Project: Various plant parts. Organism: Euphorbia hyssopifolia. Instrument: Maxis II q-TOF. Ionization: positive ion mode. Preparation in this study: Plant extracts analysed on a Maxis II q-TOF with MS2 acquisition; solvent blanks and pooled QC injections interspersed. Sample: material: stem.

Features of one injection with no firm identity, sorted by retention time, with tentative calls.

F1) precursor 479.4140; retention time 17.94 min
m/z 95.0833; 3% / 109.1004; 5% [C8H13+] / 123.0805; 51% [C8H11O+] / 133.1006; 6% [C10H13+] / 141.0936; 3% / 151.1118; 100% [C10H15O+] / 152.1147; 10% / 169.1220; 3% / 219.1715; 3% / 463.4515; 8%.
ID: Tentative composition C30H55O4+. Another ion of the same compound would help confirm this.

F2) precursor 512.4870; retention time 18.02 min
m/z 81.0704; 62% [C6H9+] / 95.0864; 59% [C7H11+] / 109.1014; 91% [C8H13+] / 121.1007; 66% / 135.1150; 52% / 137.1308; 62% / 149.1328; 74% / 163.1473; 75% / 259.2402; 82% / 477.4453; 100% [C35H57+ (loss of H2O + NH3)].
ID: C35H62NO+; most likely C35H58O as [M+NH4]+. No structure assigned.

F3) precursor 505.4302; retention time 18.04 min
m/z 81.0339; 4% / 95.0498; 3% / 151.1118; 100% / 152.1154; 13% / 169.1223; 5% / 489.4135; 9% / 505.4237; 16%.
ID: Formula candidates: C32H57O4+ (63% of fragment height). If right, neutral C32H56O4, [M+H]+. Under C32H57O4+: fragments: 169.1223 C10H17O2+, 151.1118 C10H15O+.

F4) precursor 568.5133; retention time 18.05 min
m/z 81.0712; 81% / 95.0848; 44% [C7H11+] / 109.1007; 66% [C8H13+] / 121.1018; 68% / 135.1163; 59% / 137.1324; 49% [C10H17+] / 147.1177; 50% / 149.1320; 100% / 163.1484; 62% / 175.1462; 48%.
ID: C38H66NO2+; most likely C38H62O2 as [M+NH4]+. No structure assigned.

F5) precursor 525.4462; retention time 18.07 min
m/z 81.0342; 4% [C5H5O+] / 95.0491; 5% [C6H7O+] / 151.1114; 100% [C10H15O+] / 152.1145; 51% / 153.1173; 4% / 169.1228; 4% [C10H17O2+] / 170.1264; 4% / 506.4296; 35% / 507.4271; 10% / 523.5583; 6%.
ID: Tentative composition C34H57N2O2+. Another ion of the same compound would help confirm this.

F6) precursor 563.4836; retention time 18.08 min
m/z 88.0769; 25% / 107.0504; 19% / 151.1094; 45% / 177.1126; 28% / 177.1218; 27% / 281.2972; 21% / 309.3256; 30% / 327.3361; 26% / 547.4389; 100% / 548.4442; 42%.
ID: No annotation.

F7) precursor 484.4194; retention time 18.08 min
m/z 109.1012; 35% [C8H13+] / 121.1012; 23% / 123.1161; 17% / 149.1324; 89% / 163.1479; 28% / 177.1269; 20% [C12H17O+] / 195.1377; 100% [C12H19O2+] / 203.1795; 23% / 217.1944; 26% [C16H25+] / 273.2565; 67% [C20H33+].
ID: Tentative composition C32H54NO2+.

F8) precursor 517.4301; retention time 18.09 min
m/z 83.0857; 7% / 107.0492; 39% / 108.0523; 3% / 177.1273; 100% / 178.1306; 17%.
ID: Formula candidates: C33H57O4+ (71% of fragment height). If right, neutral C33H56O4, [M+H]+. Under C33H57O4+: fragment formulas: 177.1273 C12H17O+, 107.0492 C7H7O+, 83.0857 C6H11+.

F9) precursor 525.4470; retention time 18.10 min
m/z 81.0344; 7% [C5H5O+] / 95.0493; 9% [C6H7O+] / 151.1110; 100% [C10H15O+] / 152.1155; 43% / 153.1146; 9% / 177.1275; 12% [C12H17O+] / 195.1349; 8% / 506.4252; 38% [C34H54N2O+•] / 507.4170; 13% / 523.5622; 25%.
ID: Tentative composition C34H57N2O2+. Another ion of the same compound would help confirm this.

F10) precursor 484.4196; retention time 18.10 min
m/z 109.1011; 32% [C8H13+] / 121.1007; 23% / 123.1165; 18% / 149.1325; 89% / 163.1481; 23% / 177.1271; 21% [C12H17O+] / 195.1379; 100% [C12H19O2+] / 203.1789; 24% / 217.1945; 25% [C16H25+] / 273.2570; 62% [C20H33+].
ID: Tentative composition C32H54NO2+.

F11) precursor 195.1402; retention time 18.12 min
m/z 81.0696; 23% [C6H9+] / 93.0709; 38% / 95.0862; 26% [C7H11+] / 107.0489; 55% [C7H7O+ (loss of C5H12O)] / 107.0849; 28% [C8H11+ (loss of C4H8O2)] / 109.1002; 53% [C8H13+ (loss of C4H6O2)] / 149.1324; 100% / 159.1138; 22% / 177.1264; 57% [C12H17O+ (loss of H2O)] / 195.1382; 32% [C12H19O2+ (precursor)].
ID: C12H19O2+; most likely C12H18O2 as [M+H]+. No structure assigned.

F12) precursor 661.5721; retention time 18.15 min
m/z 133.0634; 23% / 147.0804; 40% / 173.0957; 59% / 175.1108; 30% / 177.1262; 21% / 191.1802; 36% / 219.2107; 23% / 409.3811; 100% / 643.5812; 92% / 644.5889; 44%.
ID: No confident match or formula.

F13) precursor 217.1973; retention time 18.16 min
m/z 95.0854; 5% [C7H11+] / 107.0838; 6% / 109.1005; 5% [C8H13+] / 119.0856; 5% [C9H11+ (loss of C7H14)] / 121.1005; 9% / 123.1154; 6% / 147.1189; 5% / 161.1333; 23% [C12H17+ (loss of C4H8)] / 175.1472; 7% [C13H19+ (loss of C3H6)] / 217.1944; 100% [C16H25+ (precursor)].
ID: The ion is C16H25+. This scan alone may not settle the call.

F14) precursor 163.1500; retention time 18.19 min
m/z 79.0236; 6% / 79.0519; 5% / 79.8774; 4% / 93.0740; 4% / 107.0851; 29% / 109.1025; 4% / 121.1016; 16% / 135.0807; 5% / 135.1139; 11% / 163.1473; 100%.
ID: The ion is C12H19+. This scan alone may not settle the call.

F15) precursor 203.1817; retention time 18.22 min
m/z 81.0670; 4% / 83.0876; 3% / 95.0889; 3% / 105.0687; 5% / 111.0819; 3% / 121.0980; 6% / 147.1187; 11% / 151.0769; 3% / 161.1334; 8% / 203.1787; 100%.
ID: Tentative composition C15H23+.

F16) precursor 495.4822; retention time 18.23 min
m/z 83.0858; 12% [C6H11+] / 97.1015; 26% [C7H13+] / 111.1164; 27% [C8H15+] / 125.1318; 12% [C9H17+] / 459.4548; 38% [C32H59O+ (loss of 2 H2O)] / 460.4570; 9% / 476.4018; 14% / 477.4631; 48% / 478.4685; 19% / 495.4752; 100% [C32H63O3+ (precursor)].
ID: The ion is C32H63O3+.

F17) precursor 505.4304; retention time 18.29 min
m/z 79.0543; 9% [C6H7+] / 93.0701; 18% [C7H9+] / 107.0491; 18% [C7H7O+] / 107.0851; 10% [C8H11+] / 121.1013; 29% / 149.0959; 83% [C10H13O+] / 150.0987; 10% / 177.1272; 100% [C12H17O+] / 178.1310; 13% / 505.4240; 34% [C32H57O4+ (precursor)].
ID: Tentative composition C32H57O4+. This scan alone may not settle the call.

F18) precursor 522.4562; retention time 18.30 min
m/z 79.0562; 8% / 93.0702; 17% [C7H9+] / 107.0849; 10% [C8H11+] / 121.1007; 33% / 131.0850; 6% [C10H11+] / 149.0959; 100% [C10H13O+] / 150.0990; 9% / 177.1270; 8% [C12H17O+] / 505.4236; 50% [C32H57O4+ (loss of NH3)] / 506.4272; 19%.
ID: C32H60NO4+; most likely C32H56O4 as [M+NH4]+. No structure assigned.

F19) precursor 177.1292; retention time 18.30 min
m/z 81.0726; 10% / 93.0693; 14% [C7H9+ (loss of C5H8O)] / 95.0864; 14% [C7H11+ (loss of C5H6O)] / 107.0492; 32% [C7H7O+ (loss of C5H10)] / 107.0846; 22% [C8H11+ (loss of C4H6O)] / 117.0706; 10% [C9H9+ (loss of C3H8O)] / 121.1007; 18% / 135.1129; 10% / 159.1172; 25% [C12H15+ (loss of H2O)] / 177.1261; 100% [C12H17O+ (precursor)].
ID: The ion is C12H17O+. This scan alone may not settle the call.

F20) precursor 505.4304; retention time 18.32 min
m/z 107.0492; 17% [C7H7O+] / 149.0960; 4% [C10H13O+] / 177.1276; 100% [C12H17O+] / 178.1304; 15% / 505.4238; 4% [C32H57O4+ (precursor)].
ID: Tentative composition C32H57O4+. This scan alone may not settle the call.

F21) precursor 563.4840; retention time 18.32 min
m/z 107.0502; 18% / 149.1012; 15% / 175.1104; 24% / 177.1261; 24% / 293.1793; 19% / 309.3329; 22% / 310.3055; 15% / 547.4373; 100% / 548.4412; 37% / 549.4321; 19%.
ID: Tentative composition C34H63N2O4+. Another ion of the same compound would help confirm this. Some main peaks are unassigned, so the spectrum may be mixed.

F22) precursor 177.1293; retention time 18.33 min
m/z 95.0844; 10% / 105.0734; 9% / 107.0483; 51% [C7H7O+ (loss of C5H10)] / 107.0846; 17% [C8H11+ (loss of C4H6O)] / 109.1005; 10% [C8H13+ (loss of C4H4O)] / 121.1035; 18% / 135.0795; 9% [C9H11O+ (loss of C3H6)] / 145.0294; 11% / 149.1334; 19% / 177.1285; 100% [C12H17O+ (precursor)].
ID: The ion is C12H17O+.
Possible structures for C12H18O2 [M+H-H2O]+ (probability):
  Sedanolide, CCCCC1OC(=O)C2=CCCCC21, p=0.24
  none of these, p=0.76

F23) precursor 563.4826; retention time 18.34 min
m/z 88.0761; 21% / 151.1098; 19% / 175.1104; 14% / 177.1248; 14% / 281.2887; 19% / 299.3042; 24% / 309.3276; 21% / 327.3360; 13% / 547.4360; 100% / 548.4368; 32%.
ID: Tentative composition C34H63N2O4+. Another ion of the same compound would help confirm this. Some main peaks are unassigned, so the spectrum may be mixed.

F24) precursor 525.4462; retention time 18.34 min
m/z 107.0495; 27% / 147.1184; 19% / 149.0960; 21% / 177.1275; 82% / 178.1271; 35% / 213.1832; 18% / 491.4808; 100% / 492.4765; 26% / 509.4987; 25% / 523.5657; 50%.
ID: Tentative composition C34H57N2O2+. Another ion of the same compound would help confirm this. Some main peaks are unassigned, so the spectrum may be mixed.

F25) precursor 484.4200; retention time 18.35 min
m/z 109.1004; 38% [C8H13+] / 121.1012; 37% / 149.1315; 100% / 163.1486; 34% / 177.1269; 24% [C12H17O+] / 191.1786; 38% [C14H23+] / 195.1375; 78% [C12H19O2+] / 203.1798; 44% / 217.1946; 49% [C16H25+] / 273.2553; 73%.
ID: Tentative composition C32H54NO2+.

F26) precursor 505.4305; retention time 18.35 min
m/z 83.0865; 3% / 107.0491; 18% [C7H7O+] / 149.0955; 3% / 177.1276; 100% [C12H17O+] / 178.1305; 15% / 489.4131; 5% / 505.4249; 3% [C32H57O4+ (precursor)].
ID: Tentative composition C32H57O4+. This scan alone may not settle the call.

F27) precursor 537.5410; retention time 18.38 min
m/z 281.2943; 38% [C18H37N2+] / 282.2793; 30% [C18H36NO+] / 283.2849; 4% / 299.3046; 57% [C18H39N2O+] / 300.3079; 10% / 537.5345; 100% [C34H69N2O2+ (precursor)].
ID: Tentatively N-[2-(hexadecanoylamino)ethyl]hexadecanamide, CCCCCCCCCCCCCCCC(=O)NCCNC(=O)CCCCCCCCCCCCCCC or a related isomer (C34H68N2O2, [M+H]+). Likely class: Fatty Acyls.
Possible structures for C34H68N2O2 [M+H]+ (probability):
  N-[2-(hexadecanoylamino)ethyl]hexadecanamide, CCCCCCCCCCCCCCCC(=O)NCCNC(=O)CCCCCCCCCCCCCCC, p=0.66
  none of these, p=0.34

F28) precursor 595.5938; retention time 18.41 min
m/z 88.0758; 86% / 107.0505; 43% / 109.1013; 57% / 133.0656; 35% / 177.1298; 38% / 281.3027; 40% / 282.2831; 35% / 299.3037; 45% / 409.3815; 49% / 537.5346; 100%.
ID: Fragments with one fitting formula: 109.1013 C8H13+, 88.0758 C4H10NO+.

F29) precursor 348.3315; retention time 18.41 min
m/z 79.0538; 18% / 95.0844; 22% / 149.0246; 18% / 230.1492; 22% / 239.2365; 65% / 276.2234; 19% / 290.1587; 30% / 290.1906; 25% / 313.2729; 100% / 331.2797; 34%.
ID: Fragments with one fitting formula: 79.0538 C6H7+.

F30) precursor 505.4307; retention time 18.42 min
m/z 83.0864; 8% [C6H11+] / 107.0496; 37% [C7H7O+] / 149.0961; 14% [C10H13O+] / 177.1278; 100% [C12H17O+] / 178.1308; 16% / 489.4151; 5% / 505.4245; 5% [C32H57O4+ (precursor)].
ID: Tentative composition C32H57O4+. This scan alone may not settle the call.

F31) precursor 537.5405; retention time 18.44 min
m/z 281.2952; 36% [C18H37N2+] / 282.2810; 31% / 283.2834; 5% / 299.3062; 54% [C18H39N2O+] / 300.3095; 11% / 537.5356; 100% [C34H69N2O2+ (precursor)].
ID: Tentatively N-[2-(hexadecanoylamino)ethyl]hexadecanamide, CCCCCCCCCCCCCCCC(=O)NCCNC(=O)CCCCCCCCCCCCCCC or a related isomer (C34H68N2O2, [M+H]+). Likely class: Fatty Acyls.
Possible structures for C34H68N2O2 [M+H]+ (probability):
  N-[2-(hexadecanoylamino)ethyl]hexadecanamide, CCCCCCCCCCCCCCCC(=O)NCCNC(=O)CCCCCCCCCCCCCCC, p=0.66
  none of these, p=0.34

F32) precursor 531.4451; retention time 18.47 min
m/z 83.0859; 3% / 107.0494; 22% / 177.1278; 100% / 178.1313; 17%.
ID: Formula candidates: C34H59O4+ (67% of fragment height). If right, neutral C34H58O4, [M+H]+. Under C34H59O4+: fragments: 177.1278 C12H17O+, 107.0494 C7H7O+.

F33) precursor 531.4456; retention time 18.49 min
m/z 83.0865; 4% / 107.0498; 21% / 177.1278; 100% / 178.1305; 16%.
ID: Formula candidates: C34H59O4+ (60% of fragment height). If right, neutral C34H58O4, [M+H]+. Under C34H59O4+: peaks explained: 177.1278 C12H17O+, 107.0498 C7H7O+.

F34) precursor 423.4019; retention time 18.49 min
m/z 95.0849; 31% [C7H11+] / 109.1007; 28% [C8H13+] / 123.1166; 27% / 149.1323; 34% / 163.1501; 39% / 191.1794; 41% [C14H23+] / 203.1793; 45% / 217.1945; 27% [C16H25+] / 219.2089; 26% / 423.3992; 100% [C31H51+ (precursor)].
ID: Tentative composition C31H51+.
